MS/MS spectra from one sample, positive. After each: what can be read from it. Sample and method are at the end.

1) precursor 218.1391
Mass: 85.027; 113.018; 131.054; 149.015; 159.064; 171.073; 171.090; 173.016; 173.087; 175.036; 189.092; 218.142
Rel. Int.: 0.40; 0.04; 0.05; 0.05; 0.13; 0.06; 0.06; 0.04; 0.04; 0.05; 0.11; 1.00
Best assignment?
Tentative formulas, best first: C10H20NO4+ (40% of fragment height). Mass differences fit C3H9N to 159.064. RT 30 s.

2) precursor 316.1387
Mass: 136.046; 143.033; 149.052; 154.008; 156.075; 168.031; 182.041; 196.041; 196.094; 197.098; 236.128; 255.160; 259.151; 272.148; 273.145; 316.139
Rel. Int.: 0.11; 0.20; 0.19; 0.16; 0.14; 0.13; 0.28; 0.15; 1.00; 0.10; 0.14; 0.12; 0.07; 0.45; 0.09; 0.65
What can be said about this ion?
Likely formula C12H23NO7 ([M+Na]+, ion C12H23NNaO7+). A better scan would help confirm this. Estimated probability 0.91. RT 33 s.
Assigned peaks: 316.139: C12H23NNaO7+ precursor; 272.148: C11H23NNaO5+ (CO2 lost); 182.041: C6H9NNaO4+ (C6H14O3 lost)
Ranked candidates for C12H23NO7 [M+Na]+: CC(C)CC(NC(C=O)C(O)C(O)C(O)CO)C(=O)O, p=17%; CCC(C)C(NC(C=O)C(O)C(O)C(O)CO)C(=O)O (in silico), p=9%; other, p=74%

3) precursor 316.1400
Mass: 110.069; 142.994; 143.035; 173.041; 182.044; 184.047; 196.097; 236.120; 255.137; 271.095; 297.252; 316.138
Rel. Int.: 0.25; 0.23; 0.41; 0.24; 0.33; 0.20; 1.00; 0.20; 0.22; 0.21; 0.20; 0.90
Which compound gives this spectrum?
Likely formula C12H23NO7 ([M+Na]+, ion C12H23NNaO7+). A better scan would help confirm this. Estimated probability 0.90. RT 36 s.
Assigned peaks: 316.138: C12H23NNaO7+ precursor; 196.097: C10H14NO3+ (C2H9NaO4 lost); 173.041: C5H10NaO5+ (C7H13NO2 lost); 143.035: C6H7O4+ (C6H16NNaO3 lost); 142.994: C3H4NaO5+ (C9H19NO2 lost)
Ranked candidates for C12H23NO7 [M+Na]+: CC(C)CC(NC(C=O)C(O)C(O)C(O)CO)C(=O)O, p=17%; CCC(C)C(NC(C=O)C(O)C(O)C(O)CO)C(=O)O (in silico), p=9%; other, p=74%

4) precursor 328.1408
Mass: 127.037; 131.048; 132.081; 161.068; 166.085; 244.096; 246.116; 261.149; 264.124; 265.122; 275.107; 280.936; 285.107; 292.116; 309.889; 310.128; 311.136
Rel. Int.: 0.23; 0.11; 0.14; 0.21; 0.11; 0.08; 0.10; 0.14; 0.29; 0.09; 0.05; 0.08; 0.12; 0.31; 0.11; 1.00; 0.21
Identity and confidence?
Best ion formula, uncertain: C15H22NO7+. Estimated probability 0.70. RT 43 s.
Assigned peaks: 310.128: C15H20NO6+ (H2O lost); 292.116: C15H18NO5+ (2 H2O lost); 264.124: C14H18NO4+ (CH2O2 + H2O lost); 244.096: C14H14NO3+ (CH8O4 lost); 166.085: C9H12NO2+ (C6H10O5 lost); 132.081: C9H10N+ (C6H12O7 lost); 131.048: C9H7O+ (C6H15NO6 lost); 127.037: C6H7O3+

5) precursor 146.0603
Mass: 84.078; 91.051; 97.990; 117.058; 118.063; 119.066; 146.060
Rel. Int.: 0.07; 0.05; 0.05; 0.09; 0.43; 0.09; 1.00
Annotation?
The ion is C9H8NO+. A better scan would help confirm this. Estimated probability 0.98. RT 81 s.
Assigned peaks: 146.060: C9H8NO+ precursor; 118.063: C8H8N+ (CO lost)

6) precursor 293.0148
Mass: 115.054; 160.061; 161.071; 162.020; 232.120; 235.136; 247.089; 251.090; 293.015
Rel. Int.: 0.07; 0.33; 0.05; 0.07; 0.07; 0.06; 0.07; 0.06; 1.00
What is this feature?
Tentatively sulfamethizole, Cc1nnc(NS(=O)(=O)c2ccc(N)cc2)s1 (C9H10N4O2S2, [M+Na]+). This ion alone may not settle the call. Estimated probability 0.58. RT 148 s.
Assigned peaks: 293.015: C9H10N4NaO2S2+ precursor; 161.071: C9H9N2O+ (HN2NaOS2 lost)

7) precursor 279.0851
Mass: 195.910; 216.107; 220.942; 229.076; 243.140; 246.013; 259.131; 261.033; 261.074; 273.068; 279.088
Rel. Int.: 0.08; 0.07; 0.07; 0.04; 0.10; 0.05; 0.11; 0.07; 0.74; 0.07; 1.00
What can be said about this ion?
Tentative formulas, best first: C14H15O6+ (26% of fragment height). Mass differences fit H2O to 261.074. RT 162 s.

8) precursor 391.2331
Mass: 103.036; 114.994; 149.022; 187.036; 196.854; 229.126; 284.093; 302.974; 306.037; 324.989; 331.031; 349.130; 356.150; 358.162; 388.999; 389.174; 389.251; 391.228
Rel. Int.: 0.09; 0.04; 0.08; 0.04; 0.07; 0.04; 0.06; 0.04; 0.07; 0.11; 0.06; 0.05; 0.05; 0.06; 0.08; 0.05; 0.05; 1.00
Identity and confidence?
Best ion formula, uncertain: C19H35O8+. This ion alone may not settle the call. RT 165 s.

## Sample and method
Source: Homo sapiens
Instrument: maXis
Project: DrugMetabolism
Keywords: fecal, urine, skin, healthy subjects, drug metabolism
